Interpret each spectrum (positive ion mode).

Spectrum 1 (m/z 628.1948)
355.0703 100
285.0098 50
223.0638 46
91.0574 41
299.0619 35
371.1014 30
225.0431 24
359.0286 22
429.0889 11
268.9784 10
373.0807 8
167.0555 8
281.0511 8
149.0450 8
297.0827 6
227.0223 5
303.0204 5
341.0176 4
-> Likely siloxane background ion. Retention 675 s.

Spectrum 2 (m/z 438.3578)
375.2896 100 "C24H39O3+ loss of C2H9NO"
181.1223 92 "C11H17O2+"
103.0390 71 "C4H7O3+"
253.1280 64
139.1119 55 "C9H15O+"
133.0860 54
95.0856 53 "C7H11+"
163.1118 53 "C11H15O+"
109.1013 49 "C8H13+"
121.1011 47
89.0598 46
195.1745 45 "C13H23O+"
207.1227 43
199.1328 39 "C11H19O3+"
81.0701 38 "C6H9+"
237.1850 34 "C15H25O2+"
119.0856 33 "C9H11+"
107.0856 32 "C8H11+"
-> Ion formula probably C26H48NO4+. Retention 629 s.
Possible structures for C26H44O4 [M+NH4]+ (probability): Obeticholic acid, CCC1C(O)C2C3CCC(C(C)CCC(=O)O)C3(C)CCC2C2(C)CCC(O)CC12: 10%; CCOC(=O)CCC(C)C1CCC2C3CCC4CC(O)CCC4(C)C3CC(O)C12C: 4%; something else: 86%

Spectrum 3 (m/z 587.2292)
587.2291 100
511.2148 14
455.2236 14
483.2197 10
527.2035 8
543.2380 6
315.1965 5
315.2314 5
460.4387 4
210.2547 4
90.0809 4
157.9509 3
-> Ion formula probably C35H31N4O5+. This scan alone may not settle the call. Retention 672 s.

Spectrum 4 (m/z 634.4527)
89.0598 100 "C4H9O2+"
133.0860 62
291.2308 31
359.1859 29
419.2065 27
331.1906 26 "C20H27O4+"
391.2108 24
451.2327 22
121.0651 21 "C8H9O+"
299.1636 21 "C19H23O3+"
135.0807 17 "C9H11O+"
247.2056 17 "C17H27O+"
87.0442 16 "C4H7O2+"
149.0961 15 "C10H13O+"
177.1118 14 "C8H17O4+"
387.1804 13
85.1013 12 "C6H13+"
271.1691 11 "C18H23O2+"
-> [M+NH4]+ of C33H60O10, probably Nonoxynol-9, CCCCCCCCCc1ccc(OCCOCCOCCOCCOCCOCCOCCOCCOCCO)cc1. Retention 634 s.
Possible structures for C33H60O10 [M+NH4]+ (probability): Nonoxynol-9, CCCCCCCCCc1ccc(OCCOCCOCCOCCOCCOCCOCCOCCOCCO)cc1: 77%; CCCCCCCCCc1ccccc1OCCOCCOCCOCCOCCOCCOCCOCCOCCO: 6%; CCC(C)CCC(CC)c1ccc(OCCOCCOCCOCCOCCOCCOCCOCCOCCO)cc1: 4%; CCC(C)CC(C)(CC)c1ccc(OCCOCCOCCOCCOCCOCCOCCOCCOCCO)cc1: 3%; something else: 10%

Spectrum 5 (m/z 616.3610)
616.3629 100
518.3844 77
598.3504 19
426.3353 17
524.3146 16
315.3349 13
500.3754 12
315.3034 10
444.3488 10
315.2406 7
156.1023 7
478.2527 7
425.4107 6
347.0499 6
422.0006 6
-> Neutral losses: H2O to 598.3504, H3PO4 to 518.3844. By mass alone: 156.1023 C8H14NO2+. No formula scored well. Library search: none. Retention 769 s.

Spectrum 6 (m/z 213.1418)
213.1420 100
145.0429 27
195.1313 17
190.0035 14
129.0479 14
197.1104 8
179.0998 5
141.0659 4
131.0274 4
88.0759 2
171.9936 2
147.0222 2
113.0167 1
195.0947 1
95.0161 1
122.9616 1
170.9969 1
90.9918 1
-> Neutral losses: H2O to 195.1313. No formula scored well. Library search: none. Retention 771 s.

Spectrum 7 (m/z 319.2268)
319.2276 100 "precursor"
259.1331 77
149.0964 40 "C10H13O+"
123.0806 34 "C8H11O+"
81.0701 24 "C6H9+"
109.0648 24 "C7H9O+"
95.0856 23 "C7H11+"
107.0855 21 "C8H11+"
301.2149 21
135.0806 20 "C9H11O+"
151.1121 20 "C10H15O+"
93.0698 20 "C7H9+"
121.1012 18
177.1276 17 "C12H17O+"
95.0494 17 "C6H7O+"
105.0698 17 "C8H9+"
131.0854 15 "C10H11+"
119.0857 14 "C9H11+"
-> The ion is C20H31O3+. Retention 628 s.

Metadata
Source given for the study: Ocean Environmental Samples
MS platform: Q Exactive
Setting: ocean, CCE P2107 cruise
Method: Q Exactive
Title: 220420 CCEP2107JA EnvMetabOrbi
